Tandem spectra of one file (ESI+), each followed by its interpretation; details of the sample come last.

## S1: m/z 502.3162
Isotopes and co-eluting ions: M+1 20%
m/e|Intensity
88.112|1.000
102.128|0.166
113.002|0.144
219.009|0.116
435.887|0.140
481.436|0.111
By mass alone: 102.128 C6H16N+, 88.112 C5H14N+. Formula: undetermined. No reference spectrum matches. RT 21.6 min. Collision energy 30.

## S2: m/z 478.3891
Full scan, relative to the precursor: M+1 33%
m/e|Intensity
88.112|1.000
Composition C29H52NO4+; not identified further. Class: Steroids and steroid derivatives. This scan alone may not settle the call. RT 21.6 min. Collision energy 30.
Fragment ions: 88.112 = C5H14N+

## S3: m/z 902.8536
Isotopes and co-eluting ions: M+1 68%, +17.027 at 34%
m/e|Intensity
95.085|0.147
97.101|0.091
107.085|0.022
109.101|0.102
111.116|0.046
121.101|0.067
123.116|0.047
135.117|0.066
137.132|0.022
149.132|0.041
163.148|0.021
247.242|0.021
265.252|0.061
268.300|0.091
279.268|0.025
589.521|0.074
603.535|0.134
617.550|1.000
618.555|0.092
Ion formula probably C58H112NO5+. RT 21.6 min. Collision energy 30.
Fragment ions: 95.085 = C7H11+; 97.101 = C7H13+; 109.101 = C8H13+; 111.116 = C8H15+; 121.101 = C9H13+; 123.116 = C9H15+; 135.117 = C10H15+; 149.132 = C11H17+; 265.252 = C18H33O+; 268.300 = C18H38N+; 603.535 = C39H71O4+; 617.550 = C40H73O4+

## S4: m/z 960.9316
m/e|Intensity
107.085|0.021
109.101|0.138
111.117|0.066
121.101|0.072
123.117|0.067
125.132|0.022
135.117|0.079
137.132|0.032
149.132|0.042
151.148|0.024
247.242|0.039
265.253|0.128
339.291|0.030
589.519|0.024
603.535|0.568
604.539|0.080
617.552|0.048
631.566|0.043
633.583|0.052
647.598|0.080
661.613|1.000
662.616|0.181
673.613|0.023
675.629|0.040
By mass alone: 135.117 C10H15+, 123.117 C9H15+, 121.101 C9H13+, 111.117 C8H15+, 109.101 C8H13+. Formula: undetermined. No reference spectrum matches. The spectrum may be mixed. RT 21.6 min. Collision energy 30.

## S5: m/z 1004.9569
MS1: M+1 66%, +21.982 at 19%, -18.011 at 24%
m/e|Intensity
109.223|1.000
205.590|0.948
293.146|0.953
Ion formula probably C64H126NO6+. This scan alone may not settle the call. Much of the strong signal is not assigned to this ion. RT 21.6 min. Collision energy 30.

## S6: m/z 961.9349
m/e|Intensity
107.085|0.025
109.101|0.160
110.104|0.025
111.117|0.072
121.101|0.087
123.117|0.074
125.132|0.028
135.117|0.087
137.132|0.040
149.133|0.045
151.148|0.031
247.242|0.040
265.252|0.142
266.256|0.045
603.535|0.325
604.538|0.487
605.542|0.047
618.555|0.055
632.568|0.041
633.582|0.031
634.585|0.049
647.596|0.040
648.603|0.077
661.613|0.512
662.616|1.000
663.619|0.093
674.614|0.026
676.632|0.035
By mass alone: 135.117 C10H15+, 123.117 C9H15+, 121.101 C9H13+, 111.117 C8H15+, 109.101 C8H13+. Formula: undetermined. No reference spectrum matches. The spectrum may be mixed. RT 21.6 min. Collision energy 30.

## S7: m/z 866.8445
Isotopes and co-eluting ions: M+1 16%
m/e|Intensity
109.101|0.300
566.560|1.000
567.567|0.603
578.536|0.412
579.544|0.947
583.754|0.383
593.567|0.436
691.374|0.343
Ion formula probably C55H110NO5+. The selected precursor is its M+2 isotope peak. RT 21.7 min. Collision energy 30.

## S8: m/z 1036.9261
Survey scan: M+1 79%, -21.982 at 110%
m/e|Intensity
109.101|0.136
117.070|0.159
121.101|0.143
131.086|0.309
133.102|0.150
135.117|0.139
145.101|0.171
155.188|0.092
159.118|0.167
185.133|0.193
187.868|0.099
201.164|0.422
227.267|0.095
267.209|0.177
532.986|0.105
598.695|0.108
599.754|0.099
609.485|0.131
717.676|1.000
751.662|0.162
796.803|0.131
Ion formula probably C67H122NO6+. RT 21.7 min. Collision energy 30.
Fragment ions: 109.101 = C8H13+; 117.070 = C9H9+; 121.101 = C9H13+; 131.086 = C10H11+; 133.102 = C10H13+; 135.117 = C10H15+; 145.101 = C11H13+; 185.133 = C14H17+; 201.164 = C15H21+; 267.209 = C20H27+; 609.485 = C40H65O4+; 717.676 = C47H89O4+; 796.803 = C55H104O2+•

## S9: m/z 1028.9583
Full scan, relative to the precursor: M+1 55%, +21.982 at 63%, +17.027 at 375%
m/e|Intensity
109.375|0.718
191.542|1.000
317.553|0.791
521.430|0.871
Ion formula probably C66H126NO6+. This scan alone may not settle the call. Much of the strong signal is not assigned to this ion. RT 21.7 min. Collision energy 30.

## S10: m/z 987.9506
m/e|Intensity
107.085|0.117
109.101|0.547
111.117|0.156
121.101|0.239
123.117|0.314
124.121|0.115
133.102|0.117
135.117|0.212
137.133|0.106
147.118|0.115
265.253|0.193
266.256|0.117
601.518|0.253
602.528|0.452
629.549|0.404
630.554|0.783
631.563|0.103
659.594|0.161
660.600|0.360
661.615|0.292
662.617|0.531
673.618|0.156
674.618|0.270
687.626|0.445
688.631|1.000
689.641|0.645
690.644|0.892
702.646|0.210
By mass alone: 137.133 C10H17+, 135.117 C10H15+, 123.117 C9H15+, 121.101 C9H13+, 111.117 C8H15+, 109.101 C8H13+, 107.085 C8H11+. Formula: undetermined. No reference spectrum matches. The spectrum may be mixed. RT 21.7 min. Collision energy 30.

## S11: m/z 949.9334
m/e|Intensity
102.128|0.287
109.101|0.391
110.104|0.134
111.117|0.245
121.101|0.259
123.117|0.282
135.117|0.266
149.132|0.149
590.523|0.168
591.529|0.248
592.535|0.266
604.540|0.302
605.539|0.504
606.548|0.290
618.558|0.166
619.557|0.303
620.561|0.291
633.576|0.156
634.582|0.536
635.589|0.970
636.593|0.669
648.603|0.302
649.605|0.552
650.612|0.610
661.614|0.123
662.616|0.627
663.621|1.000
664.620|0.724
By mass alone: 149.132 C11H17+, 123.117 C9H15+, 121.101 C9H13+, 109.101 C8H13+, 102.128 C6H16N+. Formula: undetermined. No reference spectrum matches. The spectrum may be mixed. RT 21.7 min. Collision energy 30.

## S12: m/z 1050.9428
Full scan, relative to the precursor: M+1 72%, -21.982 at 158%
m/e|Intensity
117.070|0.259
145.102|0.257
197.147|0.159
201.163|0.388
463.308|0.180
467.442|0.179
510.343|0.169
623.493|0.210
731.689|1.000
Ion formula probably C68H124NO6+. RT 21.7 min. Collision energy 30.
Fragment ions: 117.070 = C9H9+; 145.102 = C11H13+; 201.163 = C15H21+; 463.308 = C30H41NO3+•; 731.689 = C48H91O4+

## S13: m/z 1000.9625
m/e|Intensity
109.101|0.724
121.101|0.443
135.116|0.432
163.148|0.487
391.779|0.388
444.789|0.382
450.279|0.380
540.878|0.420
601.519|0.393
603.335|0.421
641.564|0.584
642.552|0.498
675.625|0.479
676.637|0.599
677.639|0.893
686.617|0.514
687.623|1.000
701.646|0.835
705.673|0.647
Composition C65H126NO5+; not identified further. This scan alone may not settle the call. The spectrum may be mixed. RT 21.7 min. Collision energy 30.

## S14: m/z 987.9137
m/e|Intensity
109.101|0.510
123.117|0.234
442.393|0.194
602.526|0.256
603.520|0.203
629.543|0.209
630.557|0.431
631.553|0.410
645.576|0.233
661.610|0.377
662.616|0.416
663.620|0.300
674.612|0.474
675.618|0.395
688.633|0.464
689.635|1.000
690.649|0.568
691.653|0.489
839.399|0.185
Composition C63H120NO6+; not identified further. The selected precursor is its M+1 isotope peak. RT 21.7 min. Collision energy 30.

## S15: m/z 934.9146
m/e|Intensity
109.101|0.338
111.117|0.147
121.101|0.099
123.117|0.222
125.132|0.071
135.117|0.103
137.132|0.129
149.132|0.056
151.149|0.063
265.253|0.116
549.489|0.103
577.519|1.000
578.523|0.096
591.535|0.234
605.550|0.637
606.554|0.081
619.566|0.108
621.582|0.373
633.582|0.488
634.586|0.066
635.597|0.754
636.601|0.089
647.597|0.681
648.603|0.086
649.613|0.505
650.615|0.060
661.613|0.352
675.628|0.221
By mass alone: 149.132 C11H17+, 137.132 C10H17+, 135.117 C10H15+, 125.132 C9H17+, 123.117 C9H15+, 121.101 C9H13+, 111.117 C8H15+, 109.101 C8H13+. Formula: undetermined. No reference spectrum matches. The spectrum may be mixed. RT 21.7 min. Collision energy 30.

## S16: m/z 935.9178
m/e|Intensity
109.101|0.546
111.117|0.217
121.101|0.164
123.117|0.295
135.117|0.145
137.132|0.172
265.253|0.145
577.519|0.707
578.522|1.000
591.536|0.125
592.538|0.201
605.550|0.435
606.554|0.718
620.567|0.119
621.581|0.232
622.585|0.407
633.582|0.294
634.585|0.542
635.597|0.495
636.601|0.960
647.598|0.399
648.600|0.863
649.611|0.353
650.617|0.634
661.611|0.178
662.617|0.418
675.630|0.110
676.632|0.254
By mass alone: 137.132 C10H17+, 135.117 C10H15+, 123.117 C9H15+, 121.101 C9H13+, 111.117 C8H15+, 109.101 C8H13+. Formula: undetermined. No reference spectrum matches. The spectrum may be mixed. RT 21.7 min. Collision energy 30.

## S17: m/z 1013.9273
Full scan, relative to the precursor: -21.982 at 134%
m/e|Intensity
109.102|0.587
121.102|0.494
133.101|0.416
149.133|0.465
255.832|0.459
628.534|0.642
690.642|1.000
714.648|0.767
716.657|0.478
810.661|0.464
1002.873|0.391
Composition C65H122NO6+; not identified further. The selected precursor is its M+1 isotope peak. RT 21.7 min. Collision energy 30.

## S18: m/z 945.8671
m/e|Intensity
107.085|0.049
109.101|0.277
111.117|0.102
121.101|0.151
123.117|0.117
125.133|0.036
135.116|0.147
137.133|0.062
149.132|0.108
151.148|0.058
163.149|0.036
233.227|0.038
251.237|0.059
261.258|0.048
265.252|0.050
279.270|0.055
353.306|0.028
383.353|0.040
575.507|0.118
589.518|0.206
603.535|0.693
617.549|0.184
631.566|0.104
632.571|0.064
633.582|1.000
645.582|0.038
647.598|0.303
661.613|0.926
Ion formula probably C60H114NO6+. The spectrum may be mixed. RT 21.7 min. Collision energy 30.

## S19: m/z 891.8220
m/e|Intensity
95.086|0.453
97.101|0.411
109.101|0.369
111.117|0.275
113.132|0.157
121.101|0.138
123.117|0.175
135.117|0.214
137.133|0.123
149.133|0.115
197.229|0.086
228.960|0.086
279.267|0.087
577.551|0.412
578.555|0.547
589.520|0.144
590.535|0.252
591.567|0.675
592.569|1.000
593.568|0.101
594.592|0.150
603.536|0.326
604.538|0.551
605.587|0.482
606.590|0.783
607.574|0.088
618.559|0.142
Composition C56H108NO6+; not identified further. The selected precursor is its M+1 isotope peak. The spectrum may be mixed. RT 21.7 min. Collision energy 30.

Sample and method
Organism or sample type: Caenorhabditis elegans
Instrument: Thermo Orbitrap ID-X Tribrid
Study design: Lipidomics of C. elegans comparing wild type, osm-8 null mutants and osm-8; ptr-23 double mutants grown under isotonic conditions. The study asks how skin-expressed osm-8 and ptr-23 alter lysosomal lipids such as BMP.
Sample metadata: medium: NGM plates with OP50, 51 mM NaCl; time: day 1 adult; genotype: wild type; method: positive mode lipidomics, C18; material: whole worms (day 1 adults)
Dataset: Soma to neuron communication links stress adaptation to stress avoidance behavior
